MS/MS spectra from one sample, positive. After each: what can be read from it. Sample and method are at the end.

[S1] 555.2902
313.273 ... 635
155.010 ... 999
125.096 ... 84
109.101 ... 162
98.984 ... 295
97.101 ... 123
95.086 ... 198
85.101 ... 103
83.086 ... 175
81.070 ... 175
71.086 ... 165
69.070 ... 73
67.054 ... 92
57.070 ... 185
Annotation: Likely the lipid LPI 16:0 (C25H49O12P, [M+H-H2O]+). RT 6.1 min.
Annotated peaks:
- 57.070: C4H9+
- 67.054: C5H7+
- 69.070: C5H9+
- 71.086: C5H11+
- 81.070: C6H9+
- 83.086: C6H11+
- 85.101: C6H13+
- 95.086: C7H11+
- 97.101: C7H13+
- 98.984: H4O4P+
- 109.101: C8H13+
- 125.096: C8H13O+
- 155.010: C3H8O5P+
- 313.273: C19H37O3+

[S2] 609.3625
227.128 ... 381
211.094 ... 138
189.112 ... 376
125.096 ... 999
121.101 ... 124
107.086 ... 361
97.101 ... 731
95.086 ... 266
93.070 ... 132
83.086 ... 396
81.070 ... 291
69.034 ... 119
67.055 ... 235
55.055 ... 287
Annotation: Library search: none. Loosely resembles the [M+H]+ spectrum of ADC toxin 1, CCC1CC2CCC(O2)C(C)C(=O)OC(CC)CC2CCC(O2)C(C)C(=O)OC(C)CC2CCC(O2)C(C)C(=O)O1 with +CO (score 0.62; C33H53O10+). Formula candidates: C33H53O10+ 0.85. Under C33H53O10+: assigned ions: 227.128 C12H19O4+, 189.112 C9H17O4+, 125.096 C8H13O+, 121.101 C9H13+, 107.086 C8H11+, 97.101 C7H13+, 95.086 C7H11+, 93.070 C7H9+, 83.086 C6H11+, 81.070 C6H9+, 69.034 C4H5O+, 67.055 C5H7+, 55.055 C4H7+. RT 6.0 min.

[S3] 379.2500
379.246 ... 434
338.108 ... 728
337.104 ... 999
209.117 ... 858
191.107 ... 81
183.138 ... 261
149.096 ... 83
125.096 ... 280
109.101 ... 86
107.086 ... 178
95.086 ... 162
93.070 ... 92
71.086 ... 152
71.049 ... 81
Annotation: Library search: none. No confident formula. Low-mass fragments fit 149.096 C10H13O+, 125.096 C8H13O+, 109.101 C8H13+, 107.086 C8H11+, 95.086 C7H11+, 93.070 C7H9+, 71.086 C5H11+, 71.049 C4H7O+. RT 5.8 min.

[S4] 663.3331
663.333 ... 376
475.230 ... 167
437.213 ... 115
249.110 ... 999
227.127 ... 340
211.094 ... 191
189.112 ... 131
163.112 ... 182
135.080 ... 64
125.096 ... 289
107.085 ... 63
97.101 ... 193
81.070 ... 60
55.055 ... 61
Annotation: Best ion formula, uncertain: C33H52NaO12+. Another ion of the same compound would help confirm this. RT 6.0 min.
Annotated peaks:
- 55.055: C4H7+
- 81.070: C6H9+
- 97.101: C7H13+
- 107.085: C8H11+
- 125.096: C8H13O+
- 135.080: C9H11O+
- 163.112: C11H15O+
- 189.112: C9H17O4+
- 211.094: C9H16NaO4+
- 227.127: C12H19O4+
- 249.110: C12H18NaO4+
- 437.213: C21H34NaO8+
- 475.230: C24H36NaO8+
- 663.333: precursor

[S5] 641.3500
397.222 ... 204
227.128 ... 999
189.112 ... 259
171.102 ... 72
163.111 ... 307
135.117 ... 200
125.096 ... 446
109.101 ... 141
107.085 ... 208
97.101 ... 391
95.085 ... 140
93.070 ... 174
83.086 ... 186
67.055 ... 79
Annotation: Ion C33H53O12+, likely [M+H]+ of C33H52O12; structure open. RT 6.0 min.
Annotated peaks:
- 67.055: C5H7+
- 83.086: C6H11+
- 93.070: C7H9+
- 95.085: C7H11+
- 97.101: C7H13+
- 107.085: C8H11+
- 109.101: C8H13+
- 125.096: C8H13O+
- 135.117: C10H15+
- 163.111: C11H15O+
- 171.102: C9H15O3+
- 189.112: C9H17O4+
- 227.128: C12H19O4+
- 397.222: C21H33O7+

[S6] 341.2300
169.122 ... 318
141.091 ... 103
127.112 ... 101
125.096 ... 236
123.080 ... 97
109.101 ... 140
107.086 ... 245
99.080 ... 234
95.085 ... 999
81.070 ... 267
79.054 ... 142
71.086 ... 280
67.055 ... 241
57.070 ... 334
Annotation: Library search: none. Formula candidates: C17H34NaO5+ 0.08. Low-mass fragments fit 141.091 C8H13O2+, 127.112 C8H15O+, 125.096 C8H13O+, 123.080 C8H11O+, 109.101 C8H13+, 107.086 C8H11+, 99.080 C6H11O+, 95.085 C7H11+, 81.070 C6H9+, 79.054 C6H7+, 71.086 C5H11+, 67.055 C5H7+, 57.070 C4H9+. RT 6.0 min.

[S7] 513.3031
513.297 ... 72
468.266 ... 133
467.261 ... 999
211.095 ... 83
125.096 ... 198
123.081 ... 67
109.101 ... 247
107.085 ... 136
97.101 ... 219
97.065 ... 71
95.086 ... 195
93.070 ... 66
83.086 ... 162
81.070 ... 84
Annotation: Best ion formula, uncertain: C25H46NaO9+. RT 5.9 min.
Annotated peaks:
- 81.070: C6H9+
- 83.086: C6H11+
- 93.070: C7H9+
- 95.086: C7H11+
- 97.065: C6H9O+
- 97.101: C7H13+
- 107.085: C8H11+
- 109.101: C8H13+
- 123.081: C8H11O+
- 125.096: C8H13O+
- 211.095: C9H16NaO4+
- 467.261: C23H40NaO8+ (C2H6O lost)

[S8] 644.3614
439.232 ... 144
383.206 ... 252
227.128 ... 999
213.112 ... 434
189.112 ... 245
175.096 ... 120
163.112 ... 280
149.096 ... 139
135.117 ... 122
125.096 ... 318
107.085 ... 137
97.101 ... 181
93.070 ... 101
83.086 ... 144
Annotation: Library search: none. Formula candidates: C32H54NO12+ 0.19. Low-mass fragments fit 163.112 C11H15O+, 149.096 C10H13O+, 135.117 C10H15+, 125.096 C8H13O+, 107.085 C8H11+, 97.101 C7H13+, 93.070 C7H9+, 83.086 C6H11+. RT 5.8 min.

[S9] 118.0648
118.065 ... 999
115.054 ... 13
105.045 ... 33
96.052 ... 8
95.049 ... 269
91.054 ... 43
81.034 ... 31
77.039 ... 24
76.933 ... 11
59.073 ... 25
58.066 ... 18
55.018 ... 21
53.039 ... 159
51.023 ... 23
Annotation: Best ion formula, uncertain: C8H8N+. RT 5.8 min.

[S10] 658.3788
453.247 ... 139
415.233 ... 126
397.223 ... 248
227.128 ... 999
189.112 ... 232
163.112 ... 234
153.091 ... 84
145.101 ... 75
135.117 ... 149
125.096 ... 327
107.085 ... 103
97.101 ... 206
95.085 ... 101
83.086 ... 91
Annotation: Ion C33H56NO12+, likely [M+NH4]+ of C33H52O12; structure open. This scan alone may not settle the call. RT 6.0 min.
Annotated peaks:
- 83.086: C6H11+
- 95.085: C7H11+
- 97.101: C7H13+
- 107.085: C8H11+
- 125.096: C8H13O+
- 135.117: C10H15+
- 145.101: C11H13+
- 153.091: C9H13O2+
- 163.112: C11H15O+
- 189.112: C9H17O4+
- 227.128: C12H19O4+
- 397.223: C21H33O7+
- 415.233: C21H35O8+
- 453.247: C24H37O8+

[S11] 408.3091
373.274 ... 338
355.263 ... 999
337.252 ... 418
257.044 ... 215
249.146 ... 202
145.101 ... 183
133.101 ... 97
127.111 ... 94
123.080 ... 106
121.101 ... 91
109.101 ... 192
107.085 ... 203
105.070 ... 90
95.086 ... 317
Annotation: Best ion formula, uncertain: C24H42NO4+. RT 5.8 min.
Annotated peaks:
- 95.086: C7H11+
- 105.070: C8H9+
- 107.085: C8H11+
- 109.101: C8H13+
- 121.101: C9H13+
- 123.080: C8H11O+
- 127.111: C8H15O+
- 133.101: C10H13+
- 145.101: C11H13+
- 337.252: C24H33O+ (H9NO3 lost)
- 355.263: C24H35O2+ (2 H2O + NH3 lost)
- 373.274: C24H37O3+ (H2O + NH3 lost)

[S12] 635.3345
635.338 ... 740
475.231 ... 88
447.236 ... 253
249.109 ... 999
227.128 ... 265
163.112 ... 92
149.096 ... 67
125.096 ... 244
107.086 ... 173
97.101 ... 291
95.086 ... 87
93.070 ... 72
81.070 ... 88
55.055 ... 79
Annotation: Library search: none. No confident formula. Low-mass fragments fit 163.112 C11H15O+, 149.096 C10H13O+, 125.096 C8H13O+, 107.086 C8H11+, 97.101 C7H13+, 95.086 C7H11+, 93.070 C7H9+, 81.070 C6H9+, 55.055 C4H7+. RT 5.9 min.

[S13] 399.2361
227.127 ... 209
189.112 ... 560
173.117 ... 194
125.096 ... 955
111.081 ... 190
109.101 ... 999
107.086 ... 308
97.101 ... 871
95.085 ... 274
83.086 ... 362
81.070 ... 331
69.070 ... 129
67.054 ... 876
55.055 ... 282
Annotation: Ion C21H35O7+, likely [M+H]+ of C21H34O7; structure open. This scan alone may not settle the call. RT 6.1 min.
Annotated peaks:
- 55.055: C4H7+
- 67.054: C5H7+
- 69.070: C5H9+
- 81.070: C6H9+
- 83.086: C6H11+
- 95.085: C7H11+
- 97.101: C7H13+
- 107.086: C8H11+
- 109.101: C8H13+
- 111.081: C7H11O+
- 125.096: C8H13O+
- 173.117: C9H17O3+
- 189.112: C9H17O4+
- 227.127: C12H19O4+

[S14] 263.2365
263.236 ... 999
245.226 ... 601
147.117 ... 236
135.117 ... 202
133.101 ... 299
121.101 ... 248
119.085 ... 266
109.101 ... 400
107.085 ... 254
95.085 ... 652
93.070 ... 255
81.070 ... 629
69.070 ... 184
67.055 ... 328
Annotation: Ion formula C18H31O+; adduct and structure open. Likely class: Fatty Acyls. RT 5.8 min.
Annotated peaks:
- 67.055: C5H7+
- 69.070: C5H9+
- 81.070: C6H9+
- 93.070: C7H9+
- 95.085: C7H11+
- 107.085: C8H11+
- 109.101: C8H13+
- 119.085: C9H11+
- 121.101: C9H13+
- 133.101: C10H13+
- 135.117: C10H15+
- 147.117: C11H15+
- 245.226: C18H29+ (H2O lost)
- 263.236: precursor

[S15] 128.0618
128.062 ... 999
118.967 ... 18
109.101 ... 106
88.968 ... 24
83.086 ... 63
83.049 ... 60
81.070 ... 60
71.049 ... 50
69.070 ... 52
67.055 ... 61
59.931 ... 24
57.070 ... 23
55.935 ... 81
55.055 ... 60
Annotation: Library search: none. No confident formula. Low-mass fragments fit 67.055 C5H7+. RT 6.2 min.

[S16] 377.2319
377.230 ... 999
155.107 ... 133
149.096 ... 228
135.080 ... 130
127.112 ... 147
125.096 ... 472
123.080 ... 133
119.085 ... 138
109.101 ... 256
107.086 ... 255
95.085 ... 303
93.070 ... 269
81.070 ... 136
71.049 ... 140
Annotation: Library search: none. Formula candidates: C22H33O5+ 0.88. Under C22H33O5+: fragment formulas: 155.107 C9H15O2+, 149.096 C10H13O+, 135.080 C9H11O+, 127.112 C8H15O+, 125.096 C8H13O+, 123.080 C8H11O+, 119.085 C9H11+, 109.101 C8H13+, 107.086 C8H11+, 95.085 C7H11+, 93.070 C7H9+, 81.070 C6H9+, 71.049 C4H7O+. RT 5.9 min.

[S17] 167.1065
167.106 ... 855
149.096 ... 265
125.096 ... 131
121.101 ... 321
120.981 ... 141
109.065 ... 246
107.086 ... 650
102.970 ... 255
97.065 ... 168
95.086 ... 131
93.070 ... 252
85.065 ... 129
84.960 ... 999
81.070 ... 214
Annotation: Ion formula C10H15O2+; adduct and structure open. RT 6.1 min.
Annotated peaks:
- 81.070: C6H9+ (C4H6O2 lost)
- 85.065: C5H9O+ (C5H6O lost)
- 93.070: C7H9+ (C3H6O2 lost)
- 95.086: C7H11+ (C3H4O2 lost)
- 97.065: C6H9O+ (C4H6O lost)
- 107.086: C8H11+ (C2H4O2 lost)
- 109.065: C7H9O+ (C3H6O lost)
- 121.101: C9H13+ (CH2O2 lost)
- 125.096: C8H13O+ (C2H2O lost)
- 149.096: C10H13O+ (H2O lost)
- 167.106: precursor

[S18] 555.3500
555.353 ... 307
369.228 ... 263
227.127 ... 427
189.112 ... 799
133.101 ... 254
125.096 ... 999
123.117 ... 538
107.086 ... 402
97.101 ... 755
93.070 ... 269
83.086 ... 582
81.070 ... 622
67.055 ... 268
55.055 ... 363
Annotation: Best ion formula, uncertain: C30H51O9+. RT 5.9 min.
Annotated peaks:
- 55.055: C4H7+
- 67.055: C5H7+
- 81.070: C6H9+
- 83.086: C6H11+
- 93.070: C7H9+
- 97.101: C7H13+
- 107.086: C8H11+
- 123.117: C9H15+
- 125.096: C8H13O+
- 133.101: C10H13+
- 189.112: C9H17O4+
- 227.127: C12H19O4+
- 369.228: C20H33O6+
- 555.353: precursor

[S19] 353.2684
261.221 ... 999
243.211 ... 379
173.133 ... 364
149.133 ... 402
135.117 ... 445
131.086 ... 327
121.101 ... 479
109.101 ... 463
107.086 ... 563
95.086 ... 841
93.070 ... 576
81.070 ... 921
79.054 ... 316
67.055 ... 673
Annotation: Tentatively the lipid MG 18:3 (C21H36O4, [M+H]+). RT 5.9 min.
Annotated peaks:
- 67.055: C5H7+
- 79.054: C6H7+
- 81.070: C6H9+
- 93.070: C7H9+
- 95.086: C7H11+
- 107.086: C8H11+
- 109.101: C8H13+
- 121.101: C9H13+
- 131.086: C10H11+
- 135.117: C10H15+
- 149.133: C11H17+
- 173.133: C13H17+
- 243.211: C18H27+
- 261.221: C18H29O+ (C3H8O3 lost)

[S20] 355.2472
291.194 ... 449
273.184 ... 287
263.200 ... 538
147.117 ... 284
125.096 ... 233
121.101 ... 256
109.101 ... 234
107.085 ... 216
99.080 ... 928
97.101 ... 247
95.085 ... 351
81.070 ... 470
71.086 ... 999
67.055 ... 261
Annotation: Ion C20H35O5+, likely [M+H]+ of C20H34O5; structure open. RT 6.1 min.
Annotated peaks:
- 67.055: C5H7+
- 71.086: C5H11+
- 81.070: C6H9+
- 95.085: C7H11+
- 97.101: C7H13+
- 99.080: C6H11O+
- 107.085: C8H11+
- 109.101: C8H13+
- 121.101: C9H13+
- 125.096: C8H13O+
- 147.117: C11H15+
- 263.200: C17H27O2+ (C3H8O3 lost)
- 273.184: C18H25O2+ (C2H10O3 lost)

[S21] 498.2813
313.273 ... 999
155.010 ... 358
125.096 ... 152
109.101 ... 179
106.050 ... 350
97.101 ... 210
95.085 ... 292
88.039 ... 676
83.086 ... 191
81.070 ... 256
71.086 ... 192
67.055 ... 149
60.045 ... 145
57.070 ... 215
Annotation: Tentatively the lipid LPS 16:0 (C22H44NO9P, [M+H]+). RT 6.1 min.
Annotated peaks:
- 57.070: C4H9+
- 60.045: C2H6NO+
- 67.055: C5H7+
- 71.086: C5H11+
- 81.070: C6H9+
- 83.086: C6H11+
- 88.039: C3H6NO2+
- 95.085: C7H11+
- 97.101: C7H13+
- 106.050: C3H8NO3+
- 109.101: C8H13+
- 125.096: C8H13O+
- 155.010: C3H8O5P+
- 313.273: C19H37O3+

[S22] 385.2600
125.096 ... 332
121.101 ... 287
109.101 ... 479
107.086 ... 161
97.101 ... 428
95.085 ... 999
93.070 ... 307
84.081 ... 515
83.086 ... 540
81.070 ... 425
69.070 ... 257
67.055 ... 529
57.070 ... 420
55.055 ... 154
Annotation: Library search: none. No confident formula. Low-mass fragments fit 125.096 C8H13O+, 121.101 C9H13+, 109.101 C8H13+, 107.086 C8H11+, 97.101 C7H13+, 95.085 C7H11+, 93.070 C7H9+, 84.081 C5H10N+, 83.086 C6H11+, 81.070 C6H9+, 69.070 C5H9+, 67.055 C5H7+, 57.070 C4H9+, 55.055 C4H7+. RT 6.1 min.

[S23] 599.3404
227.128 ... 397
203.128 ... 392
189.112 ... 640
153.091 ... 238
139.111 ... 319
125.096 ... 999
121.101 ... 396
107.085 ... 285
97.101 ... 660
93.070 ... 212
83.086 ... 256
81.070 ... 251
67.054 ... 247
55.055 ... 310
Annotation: Best ion formula, uncertain: C31H51O11+. RT 5.8 min.
Annotated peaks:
- 55.055: C4H7+
- 67.054: C5H7+
- 81.070: C6H9+
- 83.086: C6H11+
- 93.070: C7H9+
- 97.101: C7H13+
- 107.085: C8H11+
- 121.101: C9H13+
- 125.096: C8H13O+
- 139.111: C9H15O+
- 153.091: C9H13O2+
- 189.112: C9H17O4+
- 203.128: C10H19O4+
- 227.128: C12H19O4+

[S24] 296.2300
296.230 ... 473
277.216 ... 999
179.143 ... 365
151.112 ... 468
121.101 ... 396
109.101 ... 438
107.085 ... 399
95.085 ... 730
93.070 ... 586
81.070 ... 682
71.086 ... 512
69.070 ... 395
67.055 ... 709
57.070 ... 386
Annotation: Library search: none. No confident formula. Low-mass fragments fit 95.085 C7H11+, 93.070 C7H9+, 81.070 C6H9+, 71.086 C5H11+, 69.070 C5H9+, 67.055 C5H7+, 57.070 C4H9+. RT 6.1 min.

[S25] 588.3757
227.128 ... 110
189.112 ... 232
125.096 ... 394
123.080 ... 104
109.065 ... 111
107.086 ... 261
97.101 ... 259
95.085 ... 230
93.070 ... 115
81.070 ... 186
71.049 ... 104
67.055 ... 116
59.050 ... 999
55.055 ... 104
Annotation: Best ion formula, uncertain: C30H54NO10+. This scan alone may not settle the call. RT 6.0 min.
Annotated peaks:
- 55.055: C4H7+
- 59.050: C3H7O+
- 67.055: C5H7+
- 71.049: C4H7O+
- 81.070: C6H9+
- 93.070: C7H9+
- 95.085: C7H11+
- 97.101: C7H13+
- 107.086: C8H11+
- 109.065: C7H9O+
- 123.080: C8H11O+
- 125.096: C8H13O+
- 189.112: C9H17O4+
- 227.128: C12H19O4+

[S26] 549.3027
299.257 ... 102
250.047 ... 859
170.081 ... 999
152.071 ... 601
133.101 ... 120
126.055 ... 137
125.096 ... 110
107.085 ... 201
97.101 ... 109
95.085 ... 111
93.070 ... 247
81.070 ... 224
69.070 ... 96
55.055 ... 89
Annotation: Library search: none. No confident formula. Low-mass fragments fit 170.081 C8H12NO3+, 152.071 C8H10NO2+, 133.101 C10H13+, 126.055 C6H8NO2+, 125.096 C8H13O+, 107.085 C8H11+, 97.101 C7H13+, 95.085 C7H11+, 93.070 C7H9+, 81.070 C6H9+, 69.070 C5H9+, 55.055 C4H7+. RT 6.1 min.

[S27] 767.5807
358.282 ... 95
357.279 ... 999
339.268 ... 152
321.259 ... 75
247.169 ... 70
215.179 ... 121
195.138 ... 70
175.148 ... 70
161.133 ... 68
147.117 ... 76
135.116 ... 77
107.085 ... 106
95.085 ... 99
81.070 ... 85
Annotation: [M+H]+ of C48H78O7; a weak lead is CC(CCC(=O)OC1CCC2(C)C(CCC3C2CC(O)C2(C)C(C(C)CCC(=O)O)CCC32)C1)C1CCC2C3CCC4CC(O)CCC4(C)C3CC(O)C12C or something close to it. Likely class: Steroids and steroid derivatives. RT 5.8 min.
Annotated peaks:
- 81.070: C6H9+
- 95.085: C7H11+
- 107.085: C8H11+
- 135.116: C10H15+
- 147.117: C11H15+
- 161.133: C12H17+
- 175.148: C13H19+
- 195.138: C12H19O2+
- 215.179: C16H23+
- 247.169: C16H23O2+
- 321.259: C24H33+
- 339.268: C24H35O+
- 357.279: C24H37O2+

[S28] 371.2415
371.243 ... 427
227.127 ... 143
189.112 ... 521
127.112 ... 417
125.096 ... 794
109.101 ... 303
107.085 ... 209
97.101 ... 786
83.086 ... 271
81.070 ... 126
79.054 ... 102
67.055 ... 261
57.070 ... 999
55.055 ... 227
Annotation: Best ion formula, uncertain: C20H35O6+. RT 5.8 min.
Annotated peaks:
- 55.055: C4H7+
- 57.070: C4H9+
- 67.055: C5H7+
- 79.054: C6H7+
- 81.070: C6H9+
- 83.086: C6H11+
- 97.101: C7H13+
- 107.085: C8H11+
- 109.101: C8H13+
- 125.096: C8H13O+
- 127.112: C8H15O+
- 189.112: C9H17O4+
- 227.127: C12H19O4+
- 371.243: precursor

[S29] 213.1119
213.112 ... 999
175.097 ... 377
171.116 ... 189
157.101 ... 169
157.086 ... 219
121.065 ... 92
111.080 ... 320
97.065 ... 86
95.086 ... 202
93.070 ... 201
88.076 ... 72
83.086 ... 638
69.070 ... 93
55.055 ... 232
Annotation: Ion C11H17O4+, likely [M+H]+ of C11H16O4; structure open. RT 6.2 min.
Structure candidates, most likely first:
- 8-oxo-8-prop-2-ynoxyoctanoic acid, C#CCOC(=O)CCCCCCC(=O)O as [M+H]+, p=0.29
- 8-(oxiran-2-ylmethoxy)-8-oxooctanoic acid, O=C(O)CCCCCCC(=O)OCC1CO1 as [M+H-H2O]+, p=0.07
- something else, p=0.64
Annotated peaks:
- 55.055: C4H7+
- 69.070: C5H9+
- 83.086: C6H11+
- 93.070: C7H9+
- 95.086: C7H11+
- 97.065: C6H9O+
- 111.080: C7H11O+
- 121.065: C8H9O+ (C3H8O3 lost)
- 157.086: C8H13O3+ (C3H4O lost)
- 175.097: C8H15O4+ (C3H2 lost)
- 213.112: precursor

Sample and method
Sample origin: Homo sapiens
MS platform: Q Exactive
Sample metadata: treatment: sleep restriction/sleep loss; time: visit 2; method: C18 reverse phase, positive mode, Q Exactive; extract: ethanol-water (9:1); material: stool
Data set: ONR Primary - Stool
Repository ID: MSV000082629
